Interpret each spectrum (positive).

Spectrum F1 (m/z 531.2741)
91.0558 1
117.0701 1
119.0858 61 C9H11+
129.0548 1
133.0648 11 C9H9O+
135.0798 1
217.1235 1
235.1498 3
237.1632 1
243.1005 2
261.1115 1
263.1277 6 C15H19O4+
277.1080 1
279.1237 1
307.1185 4 C16H19O6+
397.2015 9 C24H29O5+
411.1817 7 C24H27O6+
531.2747 100 precursor
Annotation: Best ion formula, uncertain: C33H39O6+. Another ion of the same compound would help confirm this. Confidence 0.76. Retention 2.0 min.

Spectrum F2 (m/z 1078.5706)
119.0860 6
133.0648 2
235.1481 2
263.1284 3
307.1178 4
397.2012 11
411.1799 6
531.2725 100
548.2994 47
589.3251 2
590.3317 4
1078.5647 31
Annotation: Best ion formula, uncertain: C66H80NO12+. Another ion of the same compound would help confirm this. Much of the strong signal is not assigned to this ion. Retention 2.1 min.

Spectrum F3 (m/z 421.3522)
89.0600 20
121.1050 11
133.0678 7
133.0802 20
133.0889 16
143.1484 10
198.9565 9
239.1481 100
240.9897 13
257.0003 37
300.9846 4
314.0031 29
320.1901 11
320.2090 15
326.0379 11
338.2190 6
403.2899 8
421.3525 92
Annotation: Best ion formula, uncertain: C23H49O6+. This scan alone may not settle the call. Retention 2.1 min.

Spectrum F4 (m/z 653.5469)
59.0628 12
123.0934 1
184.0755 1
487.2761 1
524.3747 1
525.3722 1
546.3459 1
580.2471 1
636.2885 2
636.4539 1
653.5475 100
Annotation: Ion formula C38H73N2O6+; adduct and structure open. Another ion of the same compound would help confirm this. Retention 2.3 min.

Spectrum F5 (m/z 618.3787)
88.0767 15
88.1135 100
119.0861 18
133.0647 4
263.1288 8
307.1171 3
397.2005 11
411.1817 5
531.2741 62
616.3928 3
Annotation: Small ions: 119.0861 C9H11+, 88.0767 C4H10NO+. Retention 2.0 min.

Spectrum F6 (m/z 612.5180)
185.1191 3
279.2320 11 C18H31O2+
295.1953 8
296.1958 5
297.2434 4
391.3567 10 C26H47O2+
403.3547 3
405.3750 9 C27H49O2+
429.3785 3
435.3466 11
523.4459 3
525.3684 4
541.4534 5
552.4346 11
559.4706 46 C36H63O4+ (loss of 2 H2O + NH3)
577.4825 100 C36H65O5+ (loss of H2O + NH3)
595.4932 68 C36H67O6+ (loss of NH3)
612.5188 20 precursor
Annotation: Ion C36H70NO6+, likely [M+NH4]+ of C36H66O6; structure open. Confidence 0.85. Retention 2.1 min.

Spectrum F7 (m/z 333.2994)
89.0640 19
151.0961 100 C6H15O4+
176.9903 44
208.1834 16
280.2738 6
291.1804 19
Annotation: Ion C19H41O4+, likely [M+H]+ of C19H40O4; structure open. This scan alone may not settle the call. Confidence 0.91. Retention 2.2 min.
Candidates for C19H40O4 [M+H]+, with the chance of each: 0.43 2-[2-(2-tridecoxyethoxy)ethoxy]ethanol, CCCCCCCCCCCCCOCCOCCOCCO; 0.03 2-[2-[2-(11-methyldodecoxy)ethoxy]ethoxy]ethanol, CC(C)CCCCCCCCCCOCCOCCOCCO; 0.03 2-[2-(2-tridecan-2-yloxyethoxy)ethoxy]ethanol, CCCCCCCCCCCC(C)OCCOCCOCCO; 0.51 not listed

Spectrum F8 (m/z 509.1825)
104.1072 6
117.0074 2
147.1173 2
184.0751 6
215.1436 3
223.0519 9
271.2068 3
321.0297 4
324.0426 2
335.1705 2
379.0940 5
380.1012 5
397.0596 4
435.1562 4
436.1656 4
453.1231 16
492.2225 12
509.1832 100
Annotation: Small ions: 147.1173 C11H15+, 104.1072 C5H14NO+. Retention 2.1 min.

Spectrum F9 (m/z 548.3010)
111.0449 2
117.0708 2
119.0860 68 C9H11+
129.0551 2
133.0653 23 C9H9O+
135.0806 4
235.1487 7 C18H19+
237.1638 3
243.1018 4 C15H15O3+
261.1117 2
263.1286 32 C15H19O4+
277.1066 2
279.1233 2
307.1182 12 C16H19O6+
397.2018 31 C24H29O5+
411.1808 18 C24H27O6+
531.2730 100 C33H39O6+ (loss of NH3)
548.2991 30 precursor
Annotation: Ion C33H42NO6+, likely [M+NH4]+ of C33H38O6; structure open. Confidence 0.90. Retention 2.1 min.

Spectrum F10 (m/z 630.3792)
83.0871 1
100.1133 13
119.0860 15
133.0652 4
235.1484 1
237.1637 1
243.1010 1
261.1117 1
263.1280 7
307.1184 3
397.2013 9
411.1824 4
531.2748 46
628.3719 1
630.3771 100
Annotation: Small ions: 119.0860 C9H11+. Candidate ion formulas, none certain: C39H52NO6+ 0.33. Retention 2.2 min.

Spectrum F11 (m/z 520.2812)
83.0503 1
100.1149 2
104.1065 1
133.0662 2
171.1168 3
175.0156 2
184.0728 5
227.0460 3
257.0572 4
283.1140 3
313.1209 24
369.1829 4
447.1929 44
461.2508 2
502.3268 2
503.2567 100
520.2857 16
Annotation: Neutral losses: NH3 to 503.2567. Retention 2.0 min.

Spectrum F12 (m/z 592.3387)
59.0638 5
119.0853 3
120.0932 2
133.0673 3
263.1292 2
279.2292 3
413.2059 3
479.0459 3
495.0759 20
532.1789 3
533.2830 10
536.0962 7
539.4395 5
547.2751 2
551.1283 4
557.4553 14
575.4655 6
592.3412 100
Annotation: Small ions: 119.0853 C9H11+. Retention 2.1 min.

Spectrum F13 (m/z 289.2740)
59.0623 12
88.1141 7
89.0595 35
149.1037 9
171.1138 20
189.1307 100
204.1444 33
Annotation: Best ion formula, uncertain: C17H37O3+. This scan alone may not settle the call. Retention 2.3 min.

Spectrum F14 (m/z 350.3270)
89.0605 22
107.0713 2
133.0861 9
151.0965 100 C6H15O4+
333.3010 35 C19H41O4+ (loss of NH3)
350.3276 33 precursor
Annotation: Tentatively 2-[2-(2-tridecoxyethoxy)ethoxy]ethanol, CCCCCCCCCCCCCOCCOCCOCCO or a related isomer (C19H40O4, [M+NH4]+). Class: Organooxygen compounds. Confidence 0.51. Retention 2.2 min.
Candidates for C19H40O4 [M+NH4]+, with the chance of each: 0.51 2-[2-(2-tridecoxyethoxy)ethoxy]ethanol, CCCCCCCCCCCCCOCCOCCOCCO; 0.49 not listed

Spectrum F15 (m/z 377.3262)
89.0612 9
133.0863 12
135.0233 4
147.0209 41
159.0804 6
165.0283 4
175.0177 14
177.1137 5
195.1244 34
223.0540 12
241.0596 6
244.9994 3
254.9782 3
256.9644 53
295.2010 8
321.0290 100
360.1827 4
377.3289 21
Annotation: Best ion formula, uncertain: C21H45O5+. Retention 2.1 min.

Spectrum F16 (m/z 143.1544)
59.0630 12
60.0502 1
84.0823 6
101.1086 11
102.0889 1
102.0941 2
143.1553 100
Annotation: Best ion formula, uncertain: C8H19N2+. This scan alone may not settle the call. Retention 2.3 min.

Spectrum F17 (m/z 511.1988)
104.1047 1
184.0726 4 C9H12O4+•
185.0755 2
455.1360 40 C19H30NaO7P2+ (loss of C4H8)
493.3390 3
511.1977 100 precursor
Annotation: Ion C23H38NaO7P2+, likely [M+Na]+ of C23H38O7P2; structure open. Another ion of the same compound would help confirm this. Confidence 0.74. Retention 2.1 min.

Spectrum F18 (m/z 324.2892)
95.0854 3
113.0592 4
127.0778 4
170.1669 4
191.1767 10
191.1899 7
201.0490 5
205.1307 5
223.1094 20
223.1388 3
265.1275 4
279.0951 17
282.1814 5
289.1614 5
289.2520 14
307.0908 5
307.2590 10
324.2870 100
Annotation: Neutral losses: H2O + NH3 to 289.2520. Small ions: 95.0854 C7H11+. Retention 2.1 min.

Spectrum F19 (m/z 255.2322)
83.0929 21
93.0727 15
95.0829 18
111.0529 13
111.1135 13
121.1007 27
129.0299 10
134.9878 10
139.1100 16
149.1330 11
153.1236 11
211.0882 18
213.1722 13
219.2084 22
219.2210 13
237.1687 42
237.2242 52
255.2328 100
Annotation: Ion formula C16H31O2+; adduct and structure open. Retention 2.1 min.

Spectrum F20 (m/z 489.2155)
129.0072 1
147.0206 14 C5H8O3P+
147.1178 2
163.0127 1
165.0362 1
175.0141 3
223.0516 2
226.9872 2
241.0609 4
244.9983 2
254.9767 1
271.2027 1
279.1109 1
321.0285 50 C11H15O7P2+
335.1767 2
377.0916 100 C15H23O7P2+
433.1528 86 C19H31O7P2+ (loss of C4H8)
489.2167 60 precursor
Annotation: Best ion formula, uncertain: C23H39O7P2+. Another ion of the same compound would help confirm this. Confidence 0.80. Retention 2.0 min.

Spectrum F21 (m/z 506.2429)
147.0202 9 C5H8O3P+
165.0320 1
175.0156 2
215.1422 2
223.0520 3
241.0616 2
271.2054 3
279.1150 4
321.0295 38 C11H15O7P2+
335.1777 8 C19H28O3P+
377.0920 100 C15H23O7P2+
433.1545 92 C19H31O7P2+ (loss of C4H11N)
487.6606 1
489.2172 88 C23H39O7P2+ (loss of NH3)
506.2430 26 precursor
Annotation: Ion C23H42NO7P2+, likely [M+NH4]+ of C23H38O7P2; structure open. Confidence 0.81. Retention 2.0 min.
Candidates for C23H38O7P2 [M+NH4]+, with the chance of each: 0.18 CC(C)(C)c1cc(C(C)(C)C)c(OP2OCC3(CO2)COP(=O)(O)OC3)c(C(C)(C)C)c1 (in silico); 0.82 not listed

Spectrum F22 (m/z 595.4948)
279.2326 8 C18H31O2+
391.3553 12
405.3738 12 C27H49O2+
429.3788 3
435.3452 15 C27H47O4+
447.3787 3
463.3749 3
477.3896 5
523.4498 3
535.1882 5
535.3068 4
541.4653 8
542.4603 4
559.4722 42 C36H63O4+ (loss of 2 H2O)
560.4741 18
577.4837 81 C36H65O5+ (loss of H2O)
578.4863 9
595.4970 100 precursor
Annotation: Best ion formula, uncertain: C36H67O6+. This scan alone may not settle the call. Confidence 0.78. Retention 2.2 min.

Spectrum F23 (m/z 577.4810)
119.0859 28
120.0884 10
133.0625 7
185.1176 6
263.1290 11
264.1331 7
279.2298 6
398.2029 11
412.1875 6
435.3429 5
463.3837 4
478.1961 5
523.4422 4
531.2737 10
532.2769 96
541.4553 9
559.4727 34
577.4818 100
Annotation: Ion formula C36H65O5+; adduct and structure open. This scan alone may not settle the call. Retention 2.3 min.

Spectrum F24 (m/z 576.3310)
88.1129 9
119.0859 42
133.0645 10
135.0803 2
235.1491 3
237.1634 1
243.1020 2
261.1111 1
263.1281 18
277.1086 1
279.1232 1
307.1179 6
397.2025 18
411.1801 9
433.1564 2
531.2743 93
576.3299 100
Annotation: Neutral losses: C2H7N to 531.2743. Candidate ion formulas, none certain: C35H46NO6+ 0.57; C28H51NO9P+ 0.10. If C35H46NO6+: assigned ions: 531.2743 C33H39O6+, 411.1801 C24H27O6+, 397.2025 C24H29O5+, 307.1179 C16H19O6+, 263.1281 C15H19O4+, 133.0645 C9H9O+, 119.0859 C9H11+, 88.1129 C5H14N+. Retention 2.0 min.

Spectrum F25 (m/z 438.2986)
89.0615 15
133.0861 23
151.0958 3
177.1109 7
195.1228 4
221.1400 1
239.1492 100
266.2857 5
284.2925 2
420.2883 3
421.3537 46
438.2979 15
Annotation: Best ion formula, uncertain: C21H45NO6P+. Retention 2.0 min.

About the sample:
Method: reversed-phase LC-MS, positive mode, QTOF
Run type: pooled QC
Project: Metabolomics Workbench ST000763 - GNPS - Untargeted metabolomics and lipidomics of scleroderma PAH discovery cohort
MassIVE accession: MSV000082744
